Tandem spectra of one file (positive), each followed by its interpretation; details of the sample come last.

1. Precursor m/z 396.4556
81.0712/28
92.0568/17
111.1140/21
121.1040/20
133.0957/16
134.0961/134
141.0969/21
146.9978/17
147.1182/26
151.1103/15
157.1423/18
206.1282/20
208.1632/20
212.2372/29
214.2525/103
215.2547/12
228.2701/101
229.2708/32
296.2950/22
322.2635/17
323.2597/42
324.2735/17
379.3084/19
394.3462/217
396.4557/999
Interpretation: Ion formula probably C27H58N+. Observed at 535 s.

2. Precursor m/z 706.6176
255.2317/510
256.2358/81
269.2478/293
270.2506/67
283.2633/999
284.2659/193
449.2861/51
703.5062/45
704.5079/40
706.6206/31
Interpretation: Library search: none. Candidate ion formulas, none certain: C40H84NO8+ (55% of fragment height). Observed at 537 s.

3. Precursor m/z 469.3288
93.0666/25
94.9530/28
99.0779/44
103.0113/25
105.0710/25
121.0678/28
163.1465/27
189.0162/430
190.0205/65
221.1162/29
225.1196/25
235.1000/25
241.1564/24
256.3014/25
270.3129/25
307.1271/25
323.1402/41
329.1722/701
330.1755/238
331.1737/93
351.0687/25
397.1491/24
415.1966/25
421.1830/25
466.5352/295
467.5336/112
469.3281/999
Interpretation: Tentatively Didecyl phthalate, CCCCCCCCCCOC(=O)c1ccccc1C(=O)OCCCCCCCCCC or a related isomer (C28H46O4, [M+Na]+). Class: Benzene and substituted derivatives. Observed at 542 s.
Peaks:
  189.0162: C8H6NaO4+
  329.1722: C18H26NaO4+
  469.3281: C28H46NaO4+ precursor
Chance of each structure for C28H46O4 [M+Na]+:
  Didecyl phthalate, CCCCCCCCCCOC(=O)c1ccccc1C(=O)OCCCCCCCCCC: 26%
  bis(3-ethyl-2-methylheptan-2-yl) benzene-1,2-dicarboxylate, CCCCC(CC)C(C)(C)OC(=O)c1ccccc1C(=O)OC(C)(C)C(CC)CCCC: 6%
  bis(2-propylheptyl) benzene-1,2-dicarboxylate, CCCCCC(CCC)COC(=O)c1ccccc1C(=O)OCC(CCC)CCCCC: 5%
  not listed: 63%

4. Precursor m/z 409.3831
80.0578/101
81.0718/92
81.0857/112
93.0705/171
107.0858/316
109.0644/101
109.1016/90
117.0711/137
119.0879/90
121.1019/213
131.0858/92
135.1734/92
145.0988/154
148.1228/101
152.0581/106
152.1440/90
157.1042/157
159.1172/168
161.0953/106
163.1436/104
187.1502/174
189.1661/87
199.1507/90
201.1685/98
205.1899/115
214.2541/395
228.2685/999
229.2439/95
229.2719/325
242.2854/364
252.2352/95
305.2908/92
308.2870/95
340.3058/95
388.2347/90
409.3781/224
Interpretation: Ion formula probably C30H49+. A better scan would help confirm this. Some main peaks are unassigned, so the spectrum may be mixed. Observed at 542 s.

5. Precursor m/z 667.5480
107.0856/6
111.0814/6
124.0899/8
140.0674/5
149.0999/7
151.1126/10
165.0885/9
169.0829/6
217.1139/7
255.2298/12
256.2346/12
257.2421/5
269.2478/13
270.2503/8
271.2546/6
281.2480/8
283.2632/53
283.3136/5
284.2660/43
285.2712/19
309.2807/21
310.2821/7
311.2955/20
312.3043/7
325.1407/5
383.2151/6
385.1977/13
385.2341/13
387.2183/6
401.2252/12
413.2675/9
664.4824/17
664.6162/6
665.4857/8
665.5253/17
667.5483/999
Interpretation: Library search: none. No formula scored well. Low-mass fragments fit 151.1126 C10H15O+, 111.0814 C7H11O+, 107.0856 C8H11+. Observed at 549 s.

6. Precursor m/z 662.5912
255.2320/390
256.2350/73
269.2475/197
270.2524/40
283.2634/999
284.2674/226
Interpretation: Tentatively CCCCCCCCCCCCCCCC(=O)OCCOCCOCCOCCOCCOCCCCCCCCCCCC or a related isomer (C38H76O7, [M+NH4]+). Observed at 550 s.
Peaks:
  255.2320: C16H31O2+
  269.2475: C17H33O2+
  283.2634: C18H35O2+

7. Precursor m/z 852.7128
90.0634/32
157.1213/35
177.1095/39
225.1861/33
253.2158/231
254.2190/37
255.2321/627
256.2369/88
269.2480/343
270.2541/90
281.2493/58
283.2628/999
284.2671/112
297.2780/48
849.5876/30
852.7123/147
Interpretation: Ion C47H98NO11+, likely [M+NH4]+ of C47H94O11; structure open. Observed at 550 s.
Peaks:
  253.2158: C16H29O2+
  255.2321: C16H31O2+
  269.2480: C17H33O2+
  281.2493: C18H33O2+
  283.2628: C18H35O2+
  297.2780: C19H37O2+
  852.7123: C47H98NO11+ precursor
Chance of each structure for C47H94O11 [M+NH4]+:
  CCCCCCCCCCCCCCCC(=O)OCCOCCOCCOCCOCCOCCOCCOCCOCCOCCCCCCCCCCCCC: 47%
  not listed: 53%

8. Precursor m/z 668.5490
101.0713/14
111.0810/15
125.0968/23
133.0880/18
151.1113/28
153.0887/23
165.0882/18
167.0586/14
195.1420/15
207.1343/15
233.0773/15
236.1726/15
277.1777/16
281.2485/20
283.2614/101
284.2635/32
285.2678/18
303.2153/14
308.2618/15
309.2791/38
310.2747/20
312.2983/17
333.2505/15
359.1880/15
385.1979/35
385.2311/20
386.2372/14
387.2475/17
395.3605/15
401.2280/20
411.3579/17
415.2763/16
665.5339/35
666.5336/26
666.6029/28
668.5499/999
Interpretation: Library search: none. No formula scored well. Low-mass fragments fit 125.0968 C8H13O+, 111.0810 C7H11O+, 101.0713 C4H9N2O+. Observed at 552 s.

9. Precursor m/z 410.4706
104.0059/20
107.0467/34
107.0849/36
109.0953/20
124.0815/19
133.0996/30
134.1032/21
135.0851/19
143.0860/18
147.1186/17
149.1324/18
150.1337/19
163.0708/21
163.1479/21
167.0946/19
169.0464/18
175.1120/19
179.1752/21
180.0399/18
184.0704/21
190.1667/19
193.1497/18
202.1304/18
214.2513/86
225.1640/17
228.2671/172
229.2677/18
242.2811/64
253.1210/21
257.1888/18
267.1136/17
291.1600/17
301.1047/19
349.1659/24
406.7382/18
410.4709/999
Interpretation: Ion formula probably C28H60N+. A better scan would help confirm this. Observed at 553 s.

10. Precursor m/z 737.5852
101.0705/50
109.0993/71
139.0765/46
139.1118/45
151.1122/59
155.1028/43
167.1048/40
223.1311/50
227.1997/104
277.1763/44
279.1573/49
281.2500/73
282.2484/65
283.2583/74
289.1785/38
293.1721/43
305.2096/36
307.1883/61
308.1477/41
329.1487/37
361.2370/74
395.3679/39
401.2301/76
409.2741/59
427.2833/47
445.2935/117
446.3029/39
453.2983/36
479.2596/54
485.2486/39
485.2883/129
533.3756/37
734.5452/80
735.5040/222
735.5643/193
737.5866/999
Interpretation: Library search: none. No formula scored well. Low-mass fragments fit 151.1122 C10H15O+, 101.0705 C4H9N2O+. Observed at 554 s.

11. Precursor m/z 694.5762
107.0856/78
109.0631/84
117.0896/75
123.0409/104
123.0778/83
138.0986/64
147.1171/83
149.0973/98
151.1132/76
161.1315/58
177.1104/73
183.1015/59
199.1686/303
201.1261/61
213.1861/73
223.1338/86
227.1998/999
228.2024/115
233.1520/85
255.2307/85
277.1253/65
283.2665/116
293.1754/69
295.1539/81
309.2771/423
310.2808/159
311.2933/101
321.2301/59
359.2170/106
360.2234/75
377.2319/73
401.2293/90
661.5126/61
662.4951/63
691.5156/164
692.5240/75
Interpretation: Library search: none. No formula scored well. Low-mass fragments fit 147.1171 C11H15+, 107.0856 C8H11+. Observed at 556 s.

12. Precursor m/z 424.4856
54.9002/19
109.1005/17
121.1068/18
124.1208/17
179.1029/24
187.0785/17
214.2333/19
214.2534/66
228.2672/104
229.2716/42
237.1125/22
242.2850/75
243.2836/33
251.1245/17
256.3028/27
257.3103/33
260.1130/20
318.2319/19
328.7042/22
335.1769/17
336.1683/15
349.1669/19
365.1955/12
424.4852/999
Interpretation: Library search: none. Candidate ion formulas, none certain: C29H62N+ (25% of fragment height). Low-mass fragments fit 109.1005 C8H13+. Observed at 556 s.

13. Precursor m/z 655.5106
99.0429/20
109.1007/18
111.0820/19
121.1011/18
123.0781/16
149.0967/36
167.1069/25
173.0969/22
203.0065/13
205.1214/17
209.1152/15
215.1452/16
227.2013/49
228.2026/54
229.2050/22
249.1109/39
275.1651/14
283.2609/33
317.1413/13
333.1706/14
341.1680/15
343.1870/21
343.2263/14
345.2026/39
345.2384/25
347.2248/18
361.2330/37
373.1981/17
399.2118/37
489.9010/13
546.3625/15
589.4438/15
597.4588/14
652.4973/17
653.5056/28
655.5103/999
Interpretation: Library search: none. No formula scored well. Low-mass fragments fit 149.0967 C10H13O+, 121.1011 C9H13+, 109.1007 C8H13+. Observed at 557 s.

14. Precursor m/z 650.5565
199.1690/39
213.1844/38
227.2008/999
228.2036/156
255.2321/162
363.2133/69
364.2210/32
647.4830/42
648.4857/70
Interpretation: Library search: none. Candidate ion formulas, none certain: C36H76NO8+ (51% of fragment height). Observed at 557 s.

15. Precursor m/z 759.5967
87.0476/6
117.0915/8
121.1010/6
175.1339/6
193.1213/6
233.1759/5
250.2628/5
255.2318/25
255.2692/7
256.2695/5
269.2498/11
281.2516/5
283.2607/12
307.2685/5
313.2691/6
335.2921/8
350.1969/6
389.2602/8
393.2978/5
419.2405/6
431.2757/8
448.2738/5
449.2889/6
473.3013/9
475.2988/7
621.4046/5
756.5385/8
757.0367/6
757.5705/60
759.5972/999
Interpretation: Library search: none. No formula scored well. Low-mass fragments fit 121.1010 C9H13+, 117.0915 C6H13O2+. Observed at 560 s.

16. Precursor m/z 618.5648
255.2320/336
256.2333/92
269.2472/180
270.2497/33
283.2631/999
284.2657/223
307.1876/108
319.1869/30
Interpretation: Ion C36H76NO6+, likely [M+NH4]+ of C36H72O6; structure open. Class: Fatty Acyls. Observed at 562 s.
Peaks:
  255.2320: C16H31O2+
  269.2472: C17H33O2+
  283.2631: C18H35O2+
Chance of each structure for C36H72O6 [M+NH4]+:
  2-[2-[2-(2-dodecoxyethoxy)ethoxy]ethoxy]ethyl hexadecanoate, CCCCCCCCCCCCCCCC(=O)OCCOCCOCCOCCOCCCCCCCCCCCC: 26%
  CCCCCCCCCCCCCCCCCCCCCCCCCCCC(=O)OCCOCCOCCOCCO (in silico): 9%
  not listed: 65%

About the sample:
Organism: Homo sapiens
MS platform: maXis
Clinical group: transplant recipients, chronic illness
Side: Left
Time: clinic visit
Treatment: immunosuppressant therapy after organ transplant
Material: face skin swab
Method: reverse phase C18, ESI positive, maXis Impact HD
Extract: methanol 100%
Project: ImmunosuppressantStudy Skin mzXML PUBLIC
